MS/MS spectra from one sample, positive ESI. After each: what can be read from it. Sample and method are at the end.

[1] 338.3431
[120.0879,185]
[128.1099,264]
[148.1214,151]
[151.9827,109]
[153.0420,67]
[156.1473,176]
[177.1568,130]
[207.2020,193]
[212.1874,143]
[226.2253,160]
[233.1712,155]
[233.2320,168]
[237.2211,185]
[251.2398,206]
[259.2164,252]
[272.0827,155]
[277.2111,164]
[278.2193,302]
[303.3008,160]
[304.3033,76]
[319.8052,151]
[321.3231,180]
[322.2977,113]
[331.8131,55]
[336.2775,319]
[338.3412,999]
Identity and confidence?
Best ion formula, uncertain: C22H44NO+. A better scan would help confirm this. Some main peaks are unassigned, so the spectrum may be mixed. RT 437 s.

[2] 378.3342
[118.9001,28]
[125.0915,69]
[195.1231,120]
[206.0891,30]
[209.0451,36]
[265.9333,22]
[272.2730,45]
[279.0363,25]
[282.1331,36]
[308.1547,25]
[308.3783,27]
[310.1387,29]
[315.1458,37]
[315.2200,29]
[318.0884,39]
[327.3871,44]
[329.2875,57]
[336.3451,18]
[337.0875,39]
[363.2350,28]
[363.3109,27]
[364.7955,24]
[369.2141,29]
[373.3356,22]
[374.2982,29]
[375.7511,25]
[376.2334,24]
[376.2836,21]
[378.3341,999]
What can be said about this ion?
Best ion formula, uncertain: C22H45NNaO2+. This ion alone may not settle the call. RT 434 s.

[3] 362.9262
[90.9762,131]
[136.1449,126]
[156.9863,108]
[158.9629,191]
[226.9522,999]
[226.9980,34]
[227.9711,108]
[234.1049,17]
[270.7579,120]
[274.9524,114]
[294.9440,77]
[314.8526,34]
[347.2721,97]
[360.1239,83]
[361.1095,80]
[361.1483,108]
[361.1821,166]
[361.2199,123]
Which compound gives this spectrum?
Reads as inorganic or metal-containing ion. A better scan would help confirm this. Estimated probability 0.69. RT 609 s.

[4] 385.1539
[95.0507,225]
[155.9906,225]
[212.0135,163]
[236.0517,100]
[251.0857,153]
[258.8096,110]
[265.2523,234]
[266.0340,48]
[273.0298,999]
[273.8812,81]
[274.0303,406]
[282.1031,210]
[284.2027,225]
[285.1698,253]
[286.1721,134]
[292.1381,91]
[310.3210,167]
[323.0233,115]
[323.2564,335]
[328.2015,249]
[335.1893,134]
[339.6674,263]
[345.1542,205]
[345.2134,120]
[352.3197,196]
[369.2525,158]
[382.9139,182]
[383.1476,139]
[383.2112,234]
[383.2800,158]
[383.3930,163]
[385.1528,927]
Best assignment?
[M+Na]+ of C20H27O4P; best candidate, uncertain: 2-Ethylhexyl diphenyl phosphate, CCCCC(CC)COP(=O)(Oc1ccccc1)Oc1ccccc1. Some main peaks are unassigned, so the spectrum may be mixed. RT 429 s.

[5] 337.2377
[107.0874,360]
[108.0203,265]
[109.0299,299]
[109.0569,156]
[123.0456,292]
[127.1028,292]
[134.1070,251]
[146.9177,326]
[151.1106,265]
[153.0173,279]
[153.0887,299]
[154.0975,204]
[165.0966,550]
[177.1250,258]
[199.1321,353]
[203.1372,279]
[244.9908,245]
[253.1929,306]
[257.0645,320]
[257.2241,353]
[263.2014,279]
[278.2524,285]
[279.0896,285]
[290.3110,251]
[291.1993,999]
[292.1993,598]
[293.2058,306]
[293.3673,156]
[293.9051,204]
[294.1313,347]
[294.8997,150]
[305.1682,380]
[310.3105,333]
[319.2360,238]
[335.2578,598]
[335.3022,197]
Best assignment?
Best ion formula, uncertain: C20H33O4+. A better scan would help confirm this. Some main peaks are unassigned, so the spectrum may be mixed. RT 429 s.

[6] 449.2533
[147.1180,48] "C11H15+"
[176.0856,58]
[240.2961,44]
[247.0945,86]
[256.2324,58]
[257.9747,41]
[268.2001,52]
[288.2159,59]
[293.1082,58]
[312.2960,58]
[315.0081,35]
[329.1432,51]
[334.1881,54]
[337.8030,32]
[338.9635,82]
[349.2145,70]
[369.2969,999] "C20H42NaO4+"
[370.2993,243]
[370.7224,28]
[371.3007,52]
[379.1768,48] "C15H32NaO7S+"
[390.2739,51]
[391.2967,40]
[413.2960,50]
[429.3734,54]
[432.4635,52]
[446.4097,54]
[447.1117,51]
[447.2083,47]
[447.3044,61]
[447.4272,54]
[449.2547,264] "precursor"
Annotation?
Likely 2-[2-(2-tetradecoxyethoxy)ethoxy]ethyl hydrogen sulfate, CCCCCCCCCCCCCCOCCOCCOCCOS(=O)(=O)O or a close isomer (C20H42O7S, [M+Na]+). Likely class: Organic sulfuric acids and derivatives. A better scan would help confirm this. Estimated probability 0.74. RT 433 s.
Candidates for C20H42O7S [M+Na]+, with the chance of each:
  2-[2-(2-tetradecoxyethoxy)ethoxy]ethyl hydrogen sulfate, CCCCCCCCCCCCCCOCCOCCOCCOS(=O)(=O)O, p=0.74
  none of these, p=0.26

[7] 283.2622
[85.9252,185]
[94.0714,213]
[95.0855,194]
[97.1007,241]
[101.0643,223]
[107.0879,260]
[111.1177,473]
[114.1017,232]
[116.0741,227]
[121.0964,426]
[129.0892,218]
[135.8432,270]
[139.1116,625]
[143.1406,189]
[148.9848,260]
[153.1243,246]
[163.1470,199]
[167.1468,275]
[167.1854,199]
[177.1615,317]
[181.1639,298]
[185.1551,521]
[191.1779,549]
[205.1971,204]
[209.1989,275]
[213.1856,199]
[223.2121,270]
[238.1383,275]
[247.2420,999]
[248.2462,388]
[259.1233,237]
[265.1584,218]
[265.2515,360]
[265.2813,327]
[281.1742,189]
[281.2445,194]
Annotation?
Composition C18H35O2+; not identified further. Some main peaks are unassigned, so the spectrum may be mixed. RT 476 s.

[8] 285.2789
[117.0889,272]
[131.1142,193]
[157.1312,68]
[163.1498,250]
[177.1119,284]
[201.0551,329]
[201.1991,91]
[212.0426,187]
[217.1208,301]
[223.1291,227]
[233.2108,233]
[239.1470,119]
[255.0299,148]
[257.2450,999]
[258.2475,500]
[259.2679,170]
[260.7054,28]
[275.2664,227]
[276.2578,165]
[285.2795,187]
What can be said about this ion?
Tentatively ethyl hexadecanoate, CCCCCCCCCCCCCCCC(=O)OCC or a related isomer (C18H36O2, [M+H]+). Some main peaks are unassigned, so the spectrum may be mixed. RT 546 s.

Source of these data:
Organism: Homo sapiens
Instrument: maXis
Preparation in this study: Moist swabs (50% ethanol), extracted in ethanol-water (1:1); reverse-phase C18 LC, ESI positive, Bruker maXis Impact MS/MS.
Sample: method: electrospray ionization (positive), C18 reverse phase, maXis Impact; material: skin swab; extract: ethanol-water (1:1); clinical group: healthy
Project: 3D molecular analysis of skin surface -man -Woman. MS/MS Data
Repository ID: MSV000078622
